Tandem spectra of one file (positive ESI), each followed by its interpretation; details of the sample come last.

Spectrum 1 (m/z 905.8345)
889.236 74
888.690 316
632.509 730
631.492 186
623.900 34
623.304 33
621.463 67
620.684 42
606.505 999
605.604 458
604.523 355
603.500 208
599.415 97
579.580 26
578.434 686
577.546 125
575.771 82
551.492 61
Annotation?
Tentative composition C57H110NO6+. The selected precursor is its M+1 isotope peak. Retention time: 30.0 min.

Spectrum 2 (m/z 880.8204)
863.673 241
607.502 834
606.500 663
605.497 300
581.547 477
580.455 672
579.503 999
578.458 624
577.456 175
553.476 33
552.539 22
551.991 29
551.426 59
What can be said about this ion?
Tentative composition C55H108NO6+. The selected precursor is its M+2 isotope peak. Retention time: 30.1 min.

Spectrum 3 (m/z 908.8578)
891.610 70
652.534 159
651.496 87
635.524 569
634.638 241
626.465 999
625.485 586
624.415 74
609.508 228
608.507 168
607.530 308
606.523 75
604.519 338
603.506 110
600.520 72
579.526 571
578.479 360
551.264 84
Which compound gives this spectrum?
Tentative composition C57H114NO6+. Much of the strong signal is not assigned to this ion. Retention time: 30.4 min.

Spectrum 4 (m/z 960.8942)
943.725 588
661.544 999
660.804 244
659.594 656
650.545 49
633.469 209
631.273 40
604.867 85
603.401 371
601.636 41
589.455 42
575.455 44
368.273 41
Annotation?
Tentative composition C61H118NO6+. Much of the strong signal is not assigned to this ion. Retention time: 30.6 min.

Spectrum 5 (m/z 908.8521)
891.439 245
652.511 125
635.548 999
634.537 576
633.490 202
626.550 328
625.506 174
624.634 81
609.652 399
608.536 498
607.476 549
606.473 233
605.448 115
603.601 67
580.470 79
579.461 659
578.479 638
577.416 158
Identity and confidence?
Tentative composition C57H112NO6+. The selected precursor is its M+2 isotope peak. Retention time: 30.7 min.

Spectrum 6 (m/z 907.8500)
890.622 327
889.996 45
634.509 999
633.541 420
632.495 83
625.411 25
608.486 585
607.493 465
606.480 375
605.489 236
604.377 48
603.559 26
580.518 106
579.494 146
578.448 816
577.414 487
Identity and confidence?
Tentative composition C57H112NO6+. The selected precursor is its M+1 isotope peak. Retention time: 30.9 min.

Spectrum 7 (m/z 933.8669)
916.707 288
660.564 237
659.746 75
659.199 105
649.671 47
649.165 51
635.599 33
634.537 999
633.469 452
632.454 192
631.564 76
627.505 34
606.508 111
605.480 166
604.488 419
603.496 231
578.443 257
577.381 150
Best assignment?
Tentative composition C59H114NO6+. The selected precursor is its M+1 isotope peak. Retention time: 31.0 min.

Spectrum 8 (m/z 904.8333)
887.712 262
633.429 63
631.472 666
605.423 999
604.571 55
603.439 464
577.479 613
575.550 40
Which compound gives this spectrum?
Tentative composition C57H110NO6+. Much of the strong signal is not assigned to this ion. Retention time: 31.1 min.

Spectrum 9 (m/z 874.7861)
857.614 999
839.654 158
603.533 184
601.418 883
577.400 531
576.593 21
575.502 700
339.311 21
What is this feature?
Tentative composition C55H104NO6+. Much of the strong signal is not assigned to this ion. Retention time: 31.2 min.

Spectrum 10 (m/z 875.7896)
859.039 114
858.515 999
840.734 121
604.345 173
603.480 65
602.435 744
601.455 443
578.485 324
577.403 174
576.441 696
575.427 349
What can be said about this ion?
Tentative composition C55H104NO6+. The selected precursor is its M+1 isotope peak. Retention time: 31.3 min.

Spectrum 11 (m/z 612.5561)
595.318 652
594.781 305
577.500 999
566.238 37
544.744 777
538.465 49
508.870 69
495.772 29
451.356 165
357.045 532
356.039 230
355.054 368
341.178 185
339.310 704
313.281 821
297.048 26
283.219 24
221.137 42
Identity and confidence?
Tentative composition C37H74NO5+. Much of the strong signal is not assigned to this ion. Retention time: 31.3 min.

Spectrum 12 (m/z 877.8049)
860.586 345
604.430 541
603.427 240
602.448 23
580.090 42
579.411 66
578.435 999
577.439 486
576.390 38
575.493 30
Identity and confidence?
Tentative composition C55H106NO6+. The selected precursor is its M+1 isotope peak. Retention time: 31.5 min.

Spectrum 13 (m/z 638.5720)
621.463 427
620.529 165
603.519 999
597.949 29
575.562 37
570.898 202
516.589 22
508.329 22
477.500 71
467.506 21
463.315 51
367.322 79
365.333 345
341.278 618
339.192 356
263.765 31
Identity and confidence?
Tentative composition C39H76NO5+. A better scan would help confirm this. Much of the strong signal is not assigned to this ion. Retention time: 31.5 min.

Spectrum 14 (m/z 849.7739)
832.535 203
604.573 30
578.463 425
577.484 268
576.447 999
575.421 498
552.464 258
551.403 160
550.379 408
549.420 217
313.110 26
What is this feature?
Tentative composition C53H102NO6+. The selected precursor is its M+1 isotope peak. Retention time: 31.6 min.

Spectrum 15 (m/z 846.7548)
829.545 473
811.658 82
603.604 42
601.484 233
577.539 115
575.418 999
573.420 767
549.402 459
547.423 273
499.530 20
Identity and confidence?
Tentative composition C53H100NO6+. A better scan would help confirm this. Much of the strong signal is not assigned to this ion. Retention time: 31.6 min.

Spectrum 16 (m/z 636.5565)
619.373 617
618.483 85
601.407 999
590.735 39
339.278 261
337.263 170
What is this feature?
Tentative composition C39H74NO5+. A better scan would help confirm this. Much of the strong signal is not assigned to this ion. Retention time: 31.8 min.

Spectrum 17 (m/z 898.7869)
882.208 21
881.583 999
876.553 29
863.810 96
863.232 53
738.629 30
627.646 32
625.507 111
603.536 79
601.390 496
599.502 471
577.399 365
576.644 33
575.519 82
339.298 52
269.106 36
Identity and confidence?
Composition C57H104NO6+; not identified further. Much of the strong signal is not assigned to this ion. Retention time: 32.0 min.

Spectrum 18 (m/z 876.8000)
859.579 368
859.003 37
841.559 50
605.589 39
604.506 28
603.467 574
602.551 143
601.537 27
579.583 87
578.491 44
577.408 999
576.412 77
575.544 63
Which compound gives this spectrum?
Tentative composition C55H106NO6+. Much of the strong signal is not assigned to this ion. Retention time: 32.3 min.

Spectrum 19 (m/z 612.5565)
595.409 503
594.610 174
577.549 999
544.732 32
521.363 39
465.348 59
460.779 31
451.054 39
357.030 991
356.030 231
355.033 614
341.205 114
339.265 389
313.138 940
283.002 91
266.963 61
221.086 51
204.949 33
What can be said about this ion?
Tentative composition C37H74NO5+. A better scan would help confirm this. Much of the strong signal is not assigned to this ion. Retention time: 32.4 min.

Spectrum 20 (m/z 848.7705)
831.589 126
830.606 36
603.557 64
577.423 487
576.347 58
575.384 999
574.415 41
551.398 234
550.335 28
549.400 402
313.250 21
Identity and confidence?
Tentative composition C53H102NO6+. Much of the strong signal is not assigned to this ion. Retention time: 32.4 min.

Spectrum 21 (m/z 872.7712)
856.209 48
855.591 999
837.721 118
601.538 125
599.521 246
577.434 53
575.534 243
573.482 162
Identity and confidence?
Tentative composition C55H102NO6+. Much of the strong signal is not assigned to this ion. Retention time: 32.4 min.

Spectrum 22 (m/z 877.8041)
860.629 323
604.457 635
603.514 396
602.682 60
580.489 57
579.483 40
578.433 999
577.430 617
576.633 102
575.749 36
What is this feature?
Tentative composition C55H106NO6+. The selected precursor is its M+1 isotope peak. Retention time: 32.6 min.

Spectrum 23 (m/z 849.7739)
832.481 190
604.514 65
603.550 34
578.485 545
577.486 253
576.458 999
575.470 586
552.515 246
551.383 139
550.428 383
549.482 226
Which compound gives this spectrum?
Tentative composition C53H102NO6+. The selected precursor is its M+1 isotope peak. Retention time: 32.6 min.

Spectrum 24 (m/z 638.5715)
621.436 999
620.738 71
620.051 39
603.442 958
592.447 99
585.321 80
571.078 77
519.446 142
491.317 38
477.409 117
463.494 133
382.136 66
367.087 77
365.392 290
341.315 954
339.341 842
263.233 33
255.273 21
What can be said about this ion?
Tentative composition C39H76NO5+. Much of the strong signal is not assigned to this ion. Retention time: 32.6 min.

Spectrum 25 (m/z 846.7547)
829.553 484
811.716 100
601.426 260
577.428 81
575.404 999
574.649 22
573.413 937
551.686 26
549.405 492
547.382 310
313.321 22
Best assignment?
Tentative composition C53H100NO6+. A better scan would help confirm this. Much of the strong signal is not assigned to this ion. Retention time: 32.7 min.

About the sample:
Source: Mus musculus
Acquired on: LTQ-FT Thermo Scientific
Material: hepatocyte lipid droplets
Treatment: fed high-fat diet
Genotype: wild type
Method: phospholipid positive mode LC-MS, FT-ICR
Study: MetaboLights MTBLS26 - GNPS Lipidomic analysis of lipid droplets from murine hepatocytes reveals distinct signatures for nutritional stress.
MassIVE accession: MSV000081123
